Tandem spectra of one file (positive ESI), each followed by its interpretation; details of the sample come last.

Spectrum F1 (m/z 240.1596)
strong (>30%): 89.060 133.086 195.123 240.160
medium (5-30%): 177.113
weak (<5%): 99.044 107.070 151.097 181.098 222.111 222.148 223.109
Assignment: Ion formula probably C13H22NO3+. This scan alone may not settle the call. RT 84 s.

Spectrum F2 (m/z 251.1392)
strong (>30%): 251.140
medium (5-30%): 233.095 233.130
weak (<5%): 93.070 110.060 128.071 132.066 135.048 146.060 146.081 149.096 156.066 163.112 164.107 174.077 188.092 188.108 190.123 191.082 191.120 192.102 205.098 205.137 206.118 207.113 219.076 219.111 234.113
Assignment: Ion C13H19N2O3+, likely [M+H]+ of C13H18N2O3; structure open. Estimated probability 0.71. RT 87 s.
Peak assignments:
- m/z 251.140 precursor
- m/z 234.113 C13H16NO3+ (loss of NH3)
- m/z 233.130 C13H17N2O2+ (loss of H2O)
- m/z 207.113 C11H15N2O2+ (loss of C2H4O)
- m/z 206.118 C12H16NO2+ (loss of CH3NO)
- m/z 205.098 C11H13N2O2+ (loss of C2H6O)
- m/z 192.102 C11H14NO2+ (loss of C2H5NO)
- m/z 191.082 C10H11N2O2+ (loss of C3H8O)
- m/z 190.123 C12H16NO+ (loss of CH3NO2)
- m/z 188.108 C12H14NO+ (loss of CH5NO2)
- m/z 164.107 C10H14NO+ (loss of C3H5NO2)
- m/z 163.112 C11H15O+ (loss of C2H4N2O2)
- m/z 156.066 C7H10NO3+ (loss of C6H9N)
- m/z 149.096 C10H13O+
- m/z 146.081 C6H12NO3+
- m/z 146.060 C9H8NO+
- m/z 132.066 C5H10NO3+
- m/z 128.071 C6H10NO2+
- m/z 110.060 C6H8NO+
- m/z 93.070 C7H9+
Ranked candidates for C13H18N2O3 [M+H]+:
- Cladosin C (major tautomer), CC(C)=C1NC(=O)C(C(=N)C=CCC(C)O)=C1O: 29%
- Jenamidine A, CC(=CC(C)O)C1=CC(=O)N2CCC(=O)CC2N1: 4%
- none of these: 67%

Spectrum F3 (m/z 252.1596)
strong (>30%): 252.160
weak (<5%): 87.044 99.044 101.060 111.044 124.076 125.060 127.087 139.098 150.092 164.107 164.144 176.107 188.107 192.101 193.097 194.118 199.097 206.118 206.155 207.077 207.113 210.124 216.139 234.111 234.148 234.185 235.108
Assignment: Ion C14H22NO3+, likely [M+H]+ of C14H21NO3; structure open. RT 90 s.

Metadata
Source given for the study: Ocean Environmental Samples
Instrument: Q Exactive
This injection: method: Q Exactive
Title: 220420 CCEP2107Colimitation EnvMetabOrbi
Keywords: Ocean
